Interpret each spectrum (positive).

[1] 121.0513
{"masses": [52.0187, 60.9863, 67.0293, 94.0401, 121.0507], "heights": [45, 24, 182, 558, 999], "label": ["C3H2N+ loss of C2H3N3", "", "C3H3N2+ loss of C2H2N2", "C4H4N3+ loss of HCN", "C5H5N4+ (precursor)"]}
Annotation: [M+H]+ of C5H4N4; best candidate, uncertain: Purine, c1ncc2nc[nH]c2n1. This spectrum alone may not be enough to confirm it. (p = 0.55).
Ranked candidates for C5H4N4 [M+H]+: Purine, c1ncc2nc[nH]c2n1, p=55%; 4-aminopyrimidine-5-carbonitrile, N#Cc1cncnc1N, p=3%; something else, p=42%

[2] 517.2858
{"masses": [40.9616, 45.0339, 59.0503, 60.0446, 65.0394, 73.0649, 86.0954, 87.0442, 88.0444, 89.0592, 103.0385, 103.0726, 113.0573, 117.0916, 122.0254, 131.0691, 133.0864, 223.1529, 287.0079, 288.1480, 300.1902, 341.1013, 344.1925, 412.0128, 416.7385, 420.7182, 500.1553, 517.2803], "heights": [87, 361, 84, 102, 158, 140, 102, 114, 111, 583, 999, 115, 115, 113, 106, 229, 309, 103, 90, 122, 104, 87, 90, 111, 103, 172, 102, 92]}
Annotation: By mass alone: 103.0385 C4H7O3+, 89.0592 C4H9O2+, 87.0442 C4H7O2+, 73.0649 C4H9O+, 60.0446 C2H6NO+, 45.0339 C2H5O+. No confident formula. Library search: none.

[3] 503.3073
{"masses": [45.0342, 87.0441, 89.0600, 133.0858, 177.1118], "heights": [608, 87, 999, 608, 136], "label": ["C2H5O+", "C4H7O2+", "C4H9O2+ (piece *CCOCCO)", "C6H13O3+ (piece *CCOCCOCCO)", "C8H17O4+ (piece *CCOCCOCCOCCO)"]}
Annotation: Likely undecaethylene glycol, OCCOCCOCCOCCOCCOCCOCCOCCOCCOCCOCCO (C22H46O12, [M+H]+). (p = 0.79).
Ranked candidates for C22H46O12 [M+H]+: undecaethylene glycol, OCCOCCOCCOCCOCCOCCOCCOCCOCCOCCOCCO, p=79%; something else, p=21%

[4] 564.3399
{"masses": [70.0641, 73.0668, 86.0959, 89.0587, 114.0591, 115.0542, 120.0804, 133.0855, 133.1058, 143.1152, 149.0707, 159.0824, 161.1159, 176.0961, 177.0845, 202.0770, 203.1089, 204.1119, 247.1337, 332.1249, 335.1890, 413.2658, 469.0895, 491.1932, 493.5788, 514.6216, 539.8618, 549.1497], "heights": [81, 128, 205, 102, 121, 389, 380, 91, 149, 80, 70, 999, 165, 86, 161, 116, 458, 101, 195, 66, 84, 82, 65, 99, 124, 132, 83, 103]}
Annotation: By mass alone: 133.0855 C6H13O3+, 120.0804 C8H10N+, 115.0542 C9H7+, 86.0959 C5H12N+. No confident formula. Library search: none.

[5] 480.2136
{"masses": [73.0800, 94.0638, 152.0713, 159.0934, 166.0862, 194.0808, 242.0965, 250.0856, 251.1207, 252.1029, 268.0920, 270.1126, 282.1172, 285.1223, 286.1281, 287.0096, 287.1394, 298.1261, 329.1082, 341.8381, 417.0494, 420.1850, 423.1860, 450.2130, 452.2166, 453.2212, 461.3050, 480.2122], "heights": [17, 20, 17, 15, 51, 50, 18, 21, 21, 19, 23, 32, 17, 51, 76, 18, 365, 15, 15, 21, 27, 17, 26, 19, 160, 16, 18, 999], "label": ["", "", "C8H10NO2+", "", "C9H12NO2+", "C10H12NO3+", "C18H12N+", "C16H12NO2+", "", "", "C11H14N3O5+", "C16H16NO3+", "", "C16H17N2O3+", "C13H20NO6+", "", "C16H19N2O3+", "", "", "", "", "", "", "", "C25H30N3O5+ loss of CO", "", "", "C26H30N3O6+ (precursor)"]}
Annotation: C26H30N3O6+; most likely C26H29N3O6 as [M+H]+. No structure assigned. Class: Tetrapyrroles and derivatives. (p = 0.84).
Ranked candidates for C26H29N3O6 [M+H]+: C=CC1=C(C)C(=O)NC1=Cc1[nH]c(Cc2[nH]c(C=O)c(C)c2CCC(=O)O)c(CCC(=O)O)c1C, p=33%; C=CC1=C(C)C(=Cc2[nH]c(Cc3[nH]c(C=O)c(C)c3CCC(=O)O)c(CCC(=O)O)c2C)NC1=O, p=20%; something else, p=47%

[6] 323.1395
{"masses": [130.0643, 132.0803, 133.0832, 174.0775, 178.0853, 220.1111, 221.1151, 244.8841, 305.1276], "heights": [41, 999, 41, 51, 343, 950, 70, 41, 231], "label": ["C9H8N+", "C9H10N+", "", "", "C10H12NO2+", "C16H14N+", "", "", "C19H17N2O2+ loss of H2O"]}
Annotation: C19H19N2O3+; most likely C19H18N2O3 as [M+H]+. No structure assigned. (p = 0.89).
Ranked candidates for C19H18N2O3 [M+H]+: O=C(CNC(Cc1ccccc1)C(=O)O)c1c[nH]c2ccccc12 (in silico), p=19%; something else, p=81%

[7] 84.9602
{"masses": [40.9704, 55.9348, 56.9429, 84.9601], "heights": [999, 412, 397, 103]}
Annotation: Reads as inorganic or metal-containing ion. (p = 0.80).

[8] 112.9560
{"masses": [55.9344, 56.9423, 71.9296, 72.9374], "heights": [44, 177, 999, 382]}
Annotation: Reads as inorganic or metal-containing ion. (p = 0.80).

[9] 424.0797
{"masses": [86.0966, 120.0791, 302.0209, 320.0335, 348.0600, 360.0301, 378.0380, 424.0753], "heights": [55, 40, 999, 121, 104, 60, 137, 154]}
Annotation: By mass alone: 86.0966 C5H12N+. Ranked ion formulas (unconfirmed): C15H19N3NaO8S+ 0.21. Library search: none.

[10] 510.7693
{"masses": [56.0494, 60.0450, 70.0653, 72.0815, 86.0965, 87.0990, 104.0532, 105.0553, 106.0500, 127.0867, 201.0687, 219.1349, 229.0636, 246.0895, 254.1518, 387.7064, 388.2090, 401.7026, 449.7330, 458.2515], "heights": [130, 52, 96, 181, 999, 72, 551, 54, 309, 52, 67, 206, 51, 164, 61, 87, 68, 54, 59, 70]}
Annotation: By mass alone: 127.0867 C6H11N2O+, 106.0500 C3H8NO3+, 86.0965 C5H12N+, 70.0653 C4H8N+, 56.0494 C3H6N+. No confident formula. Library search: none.

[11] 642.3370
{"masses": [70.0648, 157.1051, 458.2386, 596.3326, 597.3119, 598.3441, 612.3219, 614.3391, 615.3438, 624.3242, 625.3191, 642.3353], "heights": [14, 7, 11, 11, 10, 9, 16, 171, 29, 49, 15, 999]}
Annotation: Mass differences fit H2O to 624.3242, CO to 614.3391. By mass alone: 70.0648 C4H8N+. No confident formula. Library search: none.

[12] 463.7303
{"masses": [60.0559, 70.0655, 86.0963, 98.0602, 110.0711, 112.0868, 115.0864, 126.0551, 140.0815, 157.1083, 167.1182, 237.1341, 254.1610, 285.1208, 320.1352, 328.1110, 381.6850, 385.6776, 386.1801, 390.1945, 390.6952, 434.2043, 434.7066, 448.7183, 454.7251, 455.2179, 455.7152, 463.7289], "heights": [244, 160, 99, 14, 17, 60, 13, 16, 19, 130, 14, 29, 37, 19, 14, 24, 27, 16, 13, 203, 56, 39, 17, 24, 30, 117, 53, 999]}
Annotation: By mass alone: 167.1182 C9H15N2O+, 157.1083 C6H13N4O+, 140.0815 C6H10N3O+, 126.0551 C6H8NO2+, 115.0864 C5H11N2O+, 112.0868 C5H10N3+, 110.0711 C5H8N3+, 98.0602 C5H8NO+, 86.0963 C5H12N+, 70.0655 C4H8N+. No confident formula. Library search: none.

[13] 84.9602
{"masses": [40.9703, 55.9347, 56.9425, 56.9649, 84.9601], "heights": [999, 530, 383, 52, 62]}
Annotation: Reads as inorganic or metal-containing ion. (p = 0.80).

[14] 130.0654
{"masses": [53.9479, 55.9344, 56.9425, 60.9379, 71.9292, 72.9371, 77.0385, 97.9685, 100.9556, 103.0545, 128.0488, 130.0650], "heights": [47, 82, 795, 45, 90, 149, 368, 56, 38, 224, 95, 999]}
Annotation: Ion formula C9H8N+; adduct and structure open.

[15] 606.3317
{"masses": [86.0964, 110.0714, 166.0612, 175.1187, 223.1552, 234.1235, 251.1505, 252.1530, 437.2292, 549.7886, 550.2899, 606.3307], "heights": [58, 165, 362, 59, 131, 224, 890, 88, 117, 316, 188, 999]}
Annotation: By mass alone: 110.0714 C5H8N3+, 86.0964 C5H12N+. No confident formula. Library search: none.

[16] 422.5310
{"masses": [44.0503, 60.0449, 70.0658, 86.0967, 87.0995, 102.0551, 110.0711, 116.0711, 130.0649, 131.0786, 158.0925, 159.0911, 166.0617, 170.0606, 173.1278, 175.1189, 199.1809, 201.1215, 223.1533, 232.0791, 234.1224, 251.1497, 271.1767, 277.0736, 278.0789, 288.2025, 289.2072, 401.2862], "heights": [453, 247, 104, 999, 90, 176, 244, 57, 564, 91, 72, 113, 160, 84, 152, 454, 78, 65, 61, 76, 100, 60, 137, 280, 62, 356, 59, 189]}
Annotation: By mass alone: 159.0911 C10H11N2+, 158.0925 C6H12N3O2+, 130.0649 C9H8N+, 116.0711 C5H10NO2+, 110.0711 C5H8N3+, 102.0551 C4H8NO2+, 86.0967 C5H12N+. No confident formula. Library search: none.

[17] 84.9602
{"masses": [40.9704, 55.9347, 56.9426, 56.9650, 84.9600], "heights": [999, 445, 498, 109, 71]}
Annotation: Reads as inorganic or metal-containing ion. (p = 0.80).

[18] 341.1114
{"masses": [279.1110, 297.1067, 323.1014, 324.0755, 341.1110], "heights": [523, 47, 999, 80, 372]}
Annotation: Ion formula C16H18N2NaO5+; adduct and structure open. Another ion of the same compound would help confirm this.

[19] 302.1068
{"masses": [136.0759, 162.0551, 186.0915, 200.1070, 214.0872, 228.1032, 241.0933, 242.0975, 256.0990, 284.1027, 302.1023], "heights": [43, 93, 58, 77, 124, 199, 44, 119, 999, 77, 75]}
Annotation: Ranked ion formulas (unconfirmed): C13H20NO5S+ 0.45. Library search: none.

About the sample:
Sample origin: Homo sapiens
Instrument: 6545 Q-TOF LC/MS
This injection: dose: 30 uL injection
Dataset: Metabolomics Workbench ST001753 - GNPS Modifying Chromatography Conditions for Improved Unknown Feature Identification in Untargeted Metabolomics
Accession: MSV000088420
